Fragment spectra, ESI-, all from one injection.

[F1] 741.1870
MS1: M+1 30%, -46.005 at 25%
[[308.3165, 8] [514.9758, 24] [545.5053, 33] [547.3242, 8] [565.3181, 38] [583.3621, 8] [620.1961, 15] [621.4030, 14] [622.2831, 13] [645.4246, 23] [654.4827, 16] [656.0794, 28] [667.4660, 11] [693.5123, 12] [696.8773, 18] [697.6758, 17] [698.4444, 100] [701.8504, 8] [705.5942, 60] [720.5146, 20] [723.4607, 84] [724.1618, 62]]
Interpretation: Tentative composition C32H37O20-. This scan alone may not settle the call. Much of the strong signal is not assigned to this ion. Eluted at 43.4 min. Collision energy 35.

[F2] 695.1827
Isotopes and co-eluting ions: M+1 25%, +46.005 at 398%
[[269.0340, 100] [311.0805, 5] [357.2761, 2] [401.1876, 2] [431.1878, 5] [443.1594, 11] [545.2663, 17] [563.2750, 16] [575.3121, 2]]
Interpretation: Tentative composition C31H35O18-. This ion alone may not settle the call. Much of the strong signal is not assigned to this ion. Eluted at 43.4 min. Collision energy 35.

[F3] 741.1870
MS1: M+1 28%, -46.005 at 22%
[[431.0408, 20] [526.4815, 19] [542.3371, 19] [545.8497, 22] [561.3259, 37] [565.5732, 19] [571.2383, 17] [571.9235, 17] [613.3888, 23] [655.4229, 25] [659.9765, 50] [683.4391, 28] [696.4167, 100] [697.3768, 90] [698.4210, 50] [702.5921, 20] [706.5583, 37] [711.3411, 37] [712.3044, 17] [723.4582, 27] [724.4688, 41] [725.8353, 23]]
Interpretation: Tentative composition C32H37O20-. Much of the strong signal is not assigned to this ion. Eluted at 43.4 min. Collision energy 35.

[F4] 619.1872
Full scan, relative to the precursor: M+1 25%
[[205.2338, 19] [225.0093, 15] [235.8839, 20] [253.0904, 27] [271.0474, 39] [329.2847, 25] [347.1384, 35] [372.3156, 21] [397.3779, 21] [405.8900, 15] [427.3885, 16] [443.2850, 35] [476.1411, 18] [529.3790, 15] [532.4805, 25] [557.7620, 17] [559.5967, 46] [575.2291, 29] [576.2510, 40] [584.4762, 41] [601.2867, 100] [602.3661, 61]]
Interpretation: Tentative composition C26H35O17-. Much of the strong signal is not assigned to this ion. Eluted at 43.5 min. Collision energy 35.

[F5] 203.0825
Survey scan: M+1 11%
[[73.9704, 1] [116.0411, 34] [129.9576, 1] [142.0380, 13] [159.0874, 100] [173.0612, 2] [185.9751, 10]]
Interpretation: Tentative composition C11H11N2O2-. Much of the strong signal is not assigned to this ion. Eluted at 43.7 min. Collision energy 35.

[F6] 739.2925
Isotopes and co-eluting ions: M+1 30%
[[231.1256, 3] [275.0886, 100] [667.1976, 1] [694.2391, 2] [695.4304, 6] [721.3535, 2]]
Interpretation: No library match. Formula candidates: C34H47N2O16- (score 0.15, explains 71%). Eluted at 43.8 min. Collision energy 35.

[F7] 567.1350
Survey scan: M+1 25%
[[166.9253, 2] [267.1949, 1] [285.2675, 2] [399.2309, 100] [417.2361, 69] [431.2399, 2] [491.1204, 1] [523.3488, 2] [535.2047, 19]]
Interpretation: Composition C25H27O15-; not identified further. This scan alone may not settle the call. Much of the strong signal is not assigned to this ion. Eluted at 43.8 min. Collision energy 35.

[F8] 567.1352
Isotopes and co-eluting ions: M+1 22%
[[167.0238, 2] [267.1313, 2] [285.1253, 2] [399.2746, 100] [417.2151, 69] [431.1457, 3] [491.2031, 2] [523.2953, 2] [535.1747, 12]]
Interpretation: Composition C25H27O15-; not identified further. This scan alone may not settle the call. Much of the strong signal is not assigned to this ion. Eluted at 43.9 min. Collision energy 35.

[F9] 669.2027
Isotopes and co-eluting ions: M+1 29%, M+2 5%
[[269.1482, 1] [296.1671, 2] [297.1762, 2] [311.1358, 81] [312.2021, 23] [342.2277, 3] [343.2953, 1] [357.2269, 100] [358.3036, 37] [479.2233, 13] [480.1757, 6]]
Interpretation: Composition C30H37O17-; not identified further. This scan alone may not settle the call. Eluted at 43.9 min. Collision energy 35.

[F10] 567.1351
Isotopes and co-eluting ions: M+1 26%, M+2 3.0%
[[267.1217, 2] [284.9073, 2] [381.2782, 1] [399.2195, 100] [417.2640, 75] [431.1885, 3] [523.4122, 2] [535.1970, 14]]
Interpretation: Composition C25H27O15-; not identified further. This scan alone may not settle the call. Much of the strong signal is not assigned to this ion. Eluted at 43.9 min. Collision energy 35.

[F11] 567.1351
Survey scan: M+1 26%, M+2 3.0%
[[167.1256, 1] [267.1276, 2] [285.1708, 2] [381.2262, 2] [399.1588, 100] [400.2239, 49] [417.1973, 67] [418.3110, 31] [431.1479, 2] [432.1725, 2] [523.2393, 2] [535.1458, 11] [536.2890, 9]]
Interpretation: Composition C25H27O15-; not identified further. This scan alone may not settle the call. Much of the strong signal is not assigned to this ion. Eluted at 43.9 min. Collision energy 35.

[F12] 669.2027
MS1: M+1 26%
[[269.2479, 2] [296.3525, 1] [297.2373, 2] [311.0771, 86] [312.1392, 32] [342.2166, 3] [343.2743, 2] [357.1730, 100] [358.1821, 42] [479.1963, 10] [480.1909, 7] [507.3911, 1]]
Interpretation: Composition C30H37O17-; not identified further. This scan alone may not settle the call. Eluted at 43.9 min. Collision energy 35.

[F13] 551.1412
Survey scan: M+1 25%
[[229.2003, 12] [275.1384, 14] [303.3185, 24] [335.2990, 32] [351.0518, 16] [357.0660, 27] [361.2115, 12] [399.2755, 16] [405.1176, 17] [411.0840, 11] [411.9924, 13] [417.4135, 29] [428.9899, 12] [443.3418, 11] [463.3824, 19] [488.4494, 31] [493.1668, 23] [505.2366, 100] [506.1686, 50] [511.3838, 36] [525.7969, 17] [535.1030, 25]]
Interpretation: Tentative composition C25H27O14-. Much of the strong signal is not assigned to this ion. Eluted at 43.9 min. Collision energy 35.

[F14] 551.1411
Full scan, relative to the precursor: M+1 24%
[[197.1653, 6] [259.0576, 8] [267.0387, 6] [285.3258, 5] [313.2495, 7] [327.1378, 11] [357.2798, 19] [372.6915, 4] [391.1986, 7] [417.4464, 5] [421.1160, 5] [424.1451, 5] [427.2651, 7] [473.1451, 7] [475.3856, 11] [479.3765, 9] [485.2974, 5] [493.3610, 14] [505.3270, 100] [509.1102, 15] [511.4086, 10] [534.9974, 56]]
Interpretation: Tentative composition C25H27O14-. This scan alone may not settle the call. Much of the strong signal is not assigned to this ion. Eluted at 43.9 min. Collision energy 35.

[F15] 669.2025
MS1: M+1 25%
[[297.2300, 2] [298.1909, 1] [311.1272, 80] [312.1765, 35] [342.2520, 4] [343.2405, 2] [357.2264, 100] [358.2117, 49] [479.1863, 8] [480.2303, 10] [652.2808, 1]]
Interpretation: Composition C30H37O17-; not identified further. This scan alone may not settle the call. Eluted at 43.9 min. Collision energy 35.

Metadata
Listed for the study as a whole: Petroselinum crispum, blank sample
Acquired on: LTQ-FT (Thermo Fisher Scientific)
This injection: treatment: cultivation shelf grown, 34S labeled; tissue: root; cultivar: Paramount; organism: Petroselinum crispum
Dataset: LC-MS analysis of parsley
